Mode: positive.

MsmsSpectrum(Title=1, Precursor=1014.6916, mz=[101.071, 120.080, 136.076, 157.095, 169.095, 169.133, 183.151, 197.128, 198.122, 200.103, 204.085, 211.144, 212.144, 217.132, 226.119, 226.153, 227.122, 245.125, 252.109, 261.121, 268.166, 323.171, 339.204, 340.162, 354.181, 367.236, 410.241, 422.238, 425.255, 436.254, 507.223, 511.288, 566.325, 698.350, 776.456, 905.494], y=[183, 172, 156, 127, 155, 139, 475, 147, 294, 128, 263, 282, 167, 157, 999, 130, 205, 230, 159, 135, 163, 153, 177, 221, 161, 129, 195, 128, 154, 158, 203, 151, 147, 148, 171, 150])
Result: Small ions: 136.076 C8H10NO+, 120.080 C8H10N+, 101.071 C4H9N2O+. Commonly read as 136.076 (tyrosine immonium), 120.080 (phenylalanine immonium), though other structures fit. Formula: undetermined. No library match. Elutes at 5.0 min.

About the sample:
Source: Homo sapiens
Acquired on: maXis
Sample metadata: material: breast milk; method: positive ESI, C18 RP-UPLC, maXis Impact, 5 uL injection; clinical group: healthy; extract: methanol-water (4:1)
MassIVE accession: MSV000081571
